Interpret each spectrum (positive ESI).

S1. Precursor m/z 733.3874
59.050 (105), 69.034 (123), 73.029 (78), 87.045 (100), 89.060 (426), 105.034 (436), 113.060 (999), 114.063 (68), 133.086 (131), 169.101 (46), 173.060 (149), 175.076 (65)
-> By mass alone: 89.060 C4H9O2+, 87.045 C4H7O2+, 73.029 C3H5O2+, 59.050 C3H7O+. Often a marker: 89.060 (polyethylene glycol unit); isomers are possible. Ranked ion formulas (unconfirmed): C32H61O18+ 0.38. Eluted at 1355 s.

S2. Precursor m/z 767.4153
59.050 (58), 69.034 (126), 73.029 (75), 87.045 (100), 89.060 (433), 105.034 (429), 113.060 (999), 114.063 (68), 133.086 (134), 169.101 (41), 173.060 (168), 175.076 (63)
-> By mass alone: 89.060 C4H9O2+, 87.045 C4H7O2+, 73.029 C3H5O2+, 59.050 C3H7O+. Often a marker: 89.060 (polyethylene glycol unit); isomers are possible. Eluted at 1354 s.

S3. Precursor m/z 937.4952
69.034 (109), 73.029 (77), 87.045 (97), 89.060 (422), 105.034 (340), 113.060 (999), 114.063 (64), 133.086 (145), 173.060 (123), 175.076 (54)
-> By mass alone: 89.060 C4H9O2+, 87.045 C4H7O2+, 73.029 C3H5O2+. Often a marker: 89.060 (polyethylene glycol unit); isomers are possible. Eluted at 1351 s.

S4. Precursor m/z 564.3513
57.071 (221, C4H9+), 59.050 (128, C3H7O+), 69.034 (54, C4H5O+), 71.086 (260, C5H11+), 73.029 (68, C3H5O2+), 73.066 (81, C4H9O+), 83.086 (44, C6H11+), 85.102 (258, C6H13+), 87.045 (117, C4H7O2+), 89.060 (999, C4H9O2+), 90.064 (46), 98.985 (46, H4O4P+), 101.060 (41, C5H9O2+), 105.034 (227, C7H5O+), 113.060 (339, C6H9O2+), 117.091 (43, C6H13O2+), 125.000 (946, C2H6O4P+), 133.086 (280), 150.113 (75, C6H16NO3+), 169.026 (362, C4H10O5P+), 173.060 (63), 175.076 (41, C11H11O2+), 177.112 (48, C8H17O4+), 213.052 (59, C6H14O6P+)
-> Ion C24H55NO11P+, likely [M+NH4]+ of C24H51O11P; structure open. (p = 0.84). Eluted at 1352 s.
Candidates for C24H51O11P [M+NH4]+, with the chance of each: 0.17 CCCCCCCCCCOCCOCCOCCOCCOCCOCCOCCOP(=O)(O)O (in silico); 0.83 not listed

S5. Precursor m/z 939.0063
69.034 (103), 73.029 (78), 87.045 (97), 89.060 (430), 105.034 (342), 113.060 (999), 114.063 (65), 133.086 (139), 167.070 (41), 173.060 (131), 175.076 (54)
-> By mass alone: 89.060 C4H9O2+, 87.045 C4H7O2+, 73.029 C3H5O2+. Often a marker: 89.060 (polyethylene glycol unit); isomers are possible. Eluted at 1353 s.

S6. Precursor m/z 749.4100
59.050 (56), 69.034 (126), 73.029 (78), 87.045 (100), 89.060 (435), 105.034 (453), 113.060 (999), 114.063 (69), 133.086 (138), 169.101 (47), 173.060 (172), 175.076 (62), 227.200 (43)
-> By mass alone: 89.060 C4H9O2+, 87.045 C4H7O2+, 73.029 C3H5O2+, 59.050 C3H7O+. Often a marker: 89.060 (polyethylene glycol unit); isomers are possible. Ranked ion formulas (unconfirmed): C40H61O13+ 0.18. Eluted at 1350 s.

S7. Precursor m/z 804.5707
59.050 (83, C3H7O+), 69.034 (127, C4H5O+), 73.029 (109, C3H5O2+), 87.045 (122, C4H7O2+), 89.060 (464, C4H9O2+), 103.076 (54, C5H11O2+), 105.034 (366, C7H5O+), 113.060 (999, C6H9O2+), 114.063 (58), 133.086 (133), 149.060 (40, C9H9O2+), 169.101 (40, C13H13+), 173.060 (127), 175.075 (50, C11H11O2+), 227.201 (291, C14H27O2+), 228.204 (42), 413.267 (45, C26H37O4+)
-> Ion formula probably C39H82NO15+. (p = 0.55). Eluted at 1351 s.
Candidates for C39H78O15 [M+NH4]+, with the chance of each: 0.27 CCCCCCCCCCCC(=O)OCCOCCOCCOCCOCCOCCOCCOCCOCCOCCOCCOCCOCCOC; 0.73 not listed

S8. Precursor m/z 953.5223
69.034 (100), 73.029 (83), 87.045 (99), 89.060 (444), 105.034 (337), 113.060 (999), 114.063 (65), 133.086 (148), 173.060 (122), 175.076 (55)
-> By mass alone: 89.060 C4H9O2+, 87.045 C4H7O2+, 73.029 C3H5O2+. Often a marker: 89.060 (polyethylene glycol unit); isomers are possible. Eluted at 1353 s.

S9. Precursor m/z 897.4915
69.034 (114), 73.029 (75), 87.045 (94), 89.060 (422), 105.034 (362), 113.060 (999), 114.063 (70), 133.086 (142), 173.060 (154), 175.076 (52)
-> By mass alone: 89.060 C4H9O2+, 87.045 C4H7O2+, 73.029 C3H5O2+. Often a marker: 89.060 (polyethylene glycol unit); isomers are possible. Eluted at 1354 s.

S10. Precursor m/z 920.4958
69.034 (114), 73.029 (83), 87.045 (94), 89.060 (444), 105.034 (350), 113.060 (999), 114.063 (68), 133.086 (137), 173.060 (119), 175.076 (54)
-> By mass alone: 89.060 C4H9O2+, 87.045 C4H7O2+, 73.029 C3H5O2+. Often a marker: 89.060 (polyethylene glycol unit); isomers are possible. Eluted at 1353 s.

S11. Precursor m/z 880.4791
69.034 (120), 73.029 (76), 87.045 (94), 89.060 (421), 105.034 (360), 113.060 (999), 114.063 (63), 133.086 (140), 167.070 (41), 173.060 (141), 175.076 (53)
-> By mass alone: 89.060 C4H9O2+, 87.045 C4H7O2+, 73.029 C3H5O2+. Often a marker: 89.060 (polyethylene glycol unit); isomers are possible. Eluted at 1351 s.

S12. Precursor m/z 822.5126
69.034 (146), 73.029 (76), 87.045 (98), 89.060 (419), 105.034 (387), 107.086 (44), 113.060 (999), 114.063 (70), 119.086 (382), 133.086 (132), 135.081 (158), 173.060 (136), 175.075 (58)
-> By mass alone: 89.060 C4H9O2+, 87.045 C4H7O2+, 73.029 C3H5O2+. Often a marker: 89.060 (polyethylene glycol unit); isomers are possible. Eluted at 1348 s.

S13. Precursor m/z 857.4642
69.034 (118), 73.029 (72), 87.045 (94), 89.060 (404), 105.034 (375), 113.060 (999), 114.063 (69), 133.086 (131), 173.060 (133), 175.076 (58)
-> By mass alone: 89.060 C4H9O2+, 87.045 C4H7O2+, 73.029 C3H5O2+. Often a marker: 89.060 (polyethylene glycol unit); isomers are possible. Eluted at 1349 s.

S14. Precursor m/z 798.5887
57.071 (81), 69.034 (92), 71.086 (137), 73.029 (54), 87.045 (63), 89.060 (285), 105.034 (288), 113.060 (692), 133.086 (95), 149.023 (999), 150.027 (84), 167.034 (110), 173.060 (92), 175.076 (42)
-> By mass alone: 89.060 C4H9O2+, 87.045 C4H7O2+, 73.029 C3H5O2+, 71.086 C5H11+, 57.071 C4H9+. Often a marker: 89.060 (polyethylene glycol unit); isomers are possible. Eluted at 1349 s.

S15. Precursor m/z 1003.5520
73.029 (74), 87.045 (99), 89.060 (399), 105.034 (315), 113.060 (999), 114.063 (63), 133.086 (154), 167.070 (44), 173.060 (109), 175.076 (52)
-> By mass alone: 89.060 C4H9O2+, 87.045 C4H7O2+, 73.029 C3H5O2+. Often a marker: 89.060 (polyethylene glycol unit); isomers are possible. Eluted at 1353 s.

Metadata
Organism: Theonella swinhoei
MS platform: Q Exactive
This injection: strain: yellow chemotype
Data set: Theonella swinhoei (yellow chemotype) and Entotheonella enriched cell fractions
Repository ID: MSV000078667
